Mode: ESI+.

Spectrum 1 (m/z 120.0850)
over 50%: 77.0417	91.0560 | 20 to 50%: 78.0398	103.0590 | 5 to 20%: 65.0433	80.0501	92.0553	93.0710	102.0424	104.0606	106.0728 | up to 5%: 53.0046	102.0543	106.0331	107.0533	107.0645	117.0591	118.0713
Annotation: Best ion formula, uncertain: C5H14NS+. RT 1.2 min.
Annotated peaks: 77.0417: C3H9S+ loss of C2H5N; 103.0590: C5H11S+ loss of NH3

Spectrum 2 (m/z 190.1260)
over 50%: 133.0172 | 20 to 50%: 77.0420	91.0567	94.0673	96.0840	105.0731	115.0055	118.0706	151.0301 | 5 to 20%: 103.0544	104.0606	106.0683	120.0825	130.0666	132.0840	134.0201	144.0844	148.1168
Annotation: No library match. No confident formula. Mass differences fit C2H6O to 144.0844. Low-mass fragments fit 130.0666 C9H8N+. Possible markers: 130.0666 (indole methylene). RT 1.2 min.

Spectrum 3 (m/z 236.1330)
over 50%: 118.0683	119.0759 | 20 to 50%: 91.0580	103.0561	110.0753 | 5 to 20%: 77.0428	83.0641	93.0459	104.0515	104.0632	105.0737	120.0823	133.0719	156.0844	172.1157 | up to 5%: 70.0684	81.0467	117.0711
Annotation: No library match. No confident formula. RT 1.3 min.

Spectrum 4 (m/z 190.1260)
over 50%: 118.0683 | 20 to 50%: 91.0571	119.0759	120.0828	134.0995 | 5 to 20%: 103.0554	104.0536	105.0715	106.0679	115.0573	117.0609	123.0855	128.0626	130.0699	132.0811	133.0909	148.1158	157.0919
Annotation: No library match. No confident formula. RT 1.1 min.

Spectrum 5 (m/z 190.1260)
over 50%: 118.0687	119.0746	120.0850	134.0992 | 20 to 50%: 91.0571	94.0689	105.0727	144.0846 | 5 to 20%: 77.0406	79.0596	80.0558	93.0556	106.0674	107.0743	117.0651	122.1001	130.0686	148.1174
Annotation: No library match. No confident formula. Mass differences fit C2H6O to 144.0846. RT 1.1 min.

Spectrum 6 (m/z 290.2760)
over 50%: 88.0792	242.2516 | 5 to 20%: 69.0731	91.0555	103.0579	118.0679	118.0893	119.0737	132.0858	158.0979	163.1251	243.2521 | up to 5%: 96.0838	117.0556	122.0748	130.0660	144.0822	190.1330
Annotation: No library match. No confident formula. RT 1.1 min.

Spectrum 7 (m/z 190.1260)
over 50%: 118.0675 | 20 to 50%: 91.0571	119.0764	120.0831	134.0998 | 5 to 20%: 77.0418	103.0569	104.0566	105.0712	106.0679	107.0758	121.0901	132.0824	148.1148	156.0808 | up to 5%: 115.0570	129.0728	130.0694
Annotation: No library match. No confident formula. Low-mass fragments fit 132.0824 C9H10N+. RT 1.1 min.

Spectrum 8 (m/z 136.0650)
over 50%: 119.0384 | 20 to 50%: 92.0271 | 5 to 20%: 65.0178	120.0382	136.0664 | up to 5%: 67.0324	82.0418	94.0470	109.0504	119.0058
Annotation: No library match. Candidate ion formulas, none certain: C4H11ClN3+ (43% of fragment height). Mass differences fit NH3 to 119.0384. RT 1.2 min.

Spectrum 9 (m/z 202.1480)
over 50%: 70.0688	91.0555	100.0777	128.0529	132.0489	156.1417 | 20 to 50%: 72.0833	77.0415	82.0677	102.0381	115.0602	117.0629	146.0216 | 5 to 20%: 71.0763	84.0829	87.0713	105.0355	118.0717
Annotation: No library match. No confident formula. Mass differences fit CH2O2 to 156.1417. RT 1.4 min.

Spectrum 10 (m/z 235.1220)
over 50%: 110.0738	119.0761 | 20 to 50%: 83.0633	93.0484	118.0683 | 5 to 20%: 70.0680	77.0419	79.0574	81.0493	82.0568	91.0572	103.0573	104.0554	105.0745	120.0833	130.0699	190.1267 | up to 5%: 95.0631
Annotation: Best ion formula, uncertain: C11H15N4O2+. This scan alone may not settle the call. Some main peaks are unassigned, so the spectrum may be mixed. RT 1.2 min.

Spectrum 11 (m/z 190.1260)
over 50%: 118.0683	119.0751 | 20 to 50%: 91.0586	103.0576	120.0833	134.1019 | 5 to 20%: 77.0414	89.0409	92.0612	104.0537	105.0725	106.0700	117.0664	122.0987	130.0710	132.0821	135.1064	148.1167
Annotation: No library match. No confident formula. RT 1.1 min.

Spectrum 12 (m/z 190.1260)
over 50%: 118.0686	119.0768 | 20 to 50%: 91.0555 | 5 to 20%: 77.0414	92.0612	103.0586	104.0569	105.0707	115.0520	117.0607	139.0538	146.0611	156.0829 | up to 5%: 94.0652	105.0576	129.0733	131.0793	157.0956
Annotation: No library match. No confident formula. RT 1.4 min.

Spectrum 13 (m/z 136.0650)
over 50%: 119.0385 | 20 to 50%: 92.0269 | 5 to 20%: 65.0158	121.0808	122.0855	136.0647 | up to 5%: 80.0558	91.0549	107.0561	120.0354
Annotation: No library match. Candidate ion formulas, none certain: C4H11ClN3+ (44% of fragment height). Mass differences fit NH3 to 119.0385. RT 1.4 min.

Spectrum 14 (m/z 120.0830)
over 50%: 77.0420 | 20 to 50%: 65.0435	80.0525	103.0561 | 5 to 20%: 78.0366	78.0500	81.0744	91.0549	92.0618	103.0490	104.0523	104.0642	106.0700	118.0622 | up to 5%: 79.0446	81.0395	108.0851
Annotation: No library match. No confident formula. Mass differences fit NH3 to 103.0561, C3H6 to 78.0366. Low-mass fragments fit 91.0549 C7H7+. RT 1.2 min.

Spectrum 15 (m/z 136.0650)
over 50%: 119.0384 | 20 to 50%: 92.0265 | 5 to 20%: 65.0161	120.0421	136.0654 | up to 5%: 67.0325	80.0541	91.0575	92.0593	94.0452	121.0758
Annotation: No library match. Candidate ion formulas, none certain: C4H11ClN3+ (48% of fragment height). Mass differences fit NH3 to 119.0384. RT 1.3 min.

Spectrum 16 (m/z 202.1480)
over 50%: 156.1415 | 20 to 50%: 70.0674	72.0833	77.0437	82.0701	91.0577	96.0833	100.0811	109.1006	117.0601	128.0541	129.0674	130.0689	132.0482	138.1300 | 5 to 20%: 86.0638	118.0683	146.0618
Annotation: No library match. No confident formula. Mass differences fit CH2O2 to 156.1415. RT 1.4 min.

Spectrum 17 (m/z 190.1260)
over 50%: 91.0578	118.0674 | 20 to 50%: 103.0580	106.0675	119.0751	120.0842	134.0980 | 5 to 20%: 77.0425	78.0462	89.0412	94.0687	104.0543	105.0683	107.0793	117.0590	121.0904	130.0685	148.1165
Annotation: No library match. No confident formula. Low-mass fragments fit 134.0980 C9H12N+. RT 1.1 min.

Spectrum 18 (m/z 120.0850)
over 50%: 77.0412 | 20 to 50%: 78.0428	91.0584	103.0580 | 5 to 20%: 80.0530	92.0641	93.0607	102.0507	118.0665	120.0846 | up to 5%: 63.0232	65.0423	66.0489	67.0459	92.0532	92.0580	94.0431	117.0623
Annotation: Composition C5H14NS+; not identified further. This scan alone may not settle the call. RT 1.1 min.

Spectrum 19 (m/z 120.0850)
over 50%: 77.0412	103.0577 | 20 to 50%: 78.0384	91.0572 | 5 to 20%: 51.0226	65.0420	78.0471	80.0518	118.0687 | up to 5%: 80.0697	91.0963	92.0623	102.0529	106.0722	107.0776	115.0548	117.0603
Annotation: Composition C5H14NS+; not identified further. This scan alone may not settle the call. RT 1.1 min.

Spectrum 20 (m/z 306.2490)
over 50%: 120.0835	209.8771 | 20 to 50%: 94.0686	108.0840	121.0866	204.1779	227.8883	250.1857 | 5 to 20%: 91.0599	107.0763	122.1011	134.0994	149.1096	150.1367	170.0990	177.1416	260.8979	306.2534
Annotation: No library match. No confident formula. Mass differences fit C4H8 to 250.1857. RT 1.2 min.

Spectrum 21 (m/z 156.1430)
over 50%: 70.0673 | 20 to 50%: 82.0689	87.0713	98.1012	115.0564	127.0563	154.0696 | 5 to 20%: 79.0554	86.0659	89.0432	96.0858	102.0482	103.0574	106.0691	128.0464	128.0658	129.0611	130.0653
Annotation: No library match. No confident formula. RT 1.0 min.

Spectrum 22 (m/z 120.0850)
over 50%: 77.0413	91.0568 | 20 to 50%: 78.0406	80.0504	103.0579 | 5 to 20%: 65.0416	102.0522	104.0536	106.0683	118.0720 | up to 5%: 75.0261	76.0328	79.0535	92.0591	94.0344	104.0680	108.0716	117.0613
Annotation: Composition C5H14NS+; not identified further. This scan alone may not settle the call. RT 1.1 min.

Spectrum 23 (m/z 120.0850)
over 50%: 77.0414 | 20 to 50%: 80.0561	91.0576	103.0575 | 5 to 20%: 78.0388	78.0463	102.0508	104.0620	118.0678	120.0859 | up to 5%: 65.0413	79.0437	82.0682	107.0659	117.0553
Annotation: Composition C5H14NS+; not identified further. This scan alone may not settle the call. RT 1.1 min.

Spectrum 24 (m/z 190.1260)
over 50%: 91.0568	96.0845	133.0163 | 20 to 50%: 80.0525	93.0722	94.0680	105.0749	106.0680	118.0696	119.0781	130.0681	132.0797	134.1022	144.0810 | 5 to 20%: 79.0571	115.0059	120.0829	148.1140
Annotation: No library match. No confident formula. Mass differences fit C2H2O to 148.1140. RT 1.2 min.

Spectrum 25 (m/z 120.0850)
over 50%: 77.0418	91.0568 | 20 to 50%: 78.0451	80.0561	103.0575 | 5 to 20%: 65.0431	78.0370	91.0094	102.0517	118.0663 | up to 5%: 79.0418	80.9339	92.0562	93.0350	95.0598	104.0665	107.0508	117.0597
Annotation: Composition C5H14NS+; not identified further. This scan alone may not settle the call. RT 1.2 min.
Annotated peaks: 77.0418: C3H9S+ loss of C2H5N; 78.0370: C2H8NS+ loss of C3H6; 103.0575: C5H11S+ loss of NH3

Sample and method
Species: Bacillus velezensis and Burkholderia glumae
Acquired on: Xevo G2 Q-Tof
Preparation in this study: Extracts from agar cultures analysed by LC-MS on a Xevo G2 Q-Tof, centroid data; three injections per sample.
Study design: Bacillus velezensis was grown alone and in co-culture with the pathogens Burkholderia glumae, Gaeumannomyces graminis and Rhizoctonia solani on LB or PDA. Extracts from monocultures, co-culture zones and interaction zones were compared with medium blanks to study metabolites produced during antagonism.
Setting: co-culture zone, B. velezensis side
Treatment: co-culture with B. glumae
Data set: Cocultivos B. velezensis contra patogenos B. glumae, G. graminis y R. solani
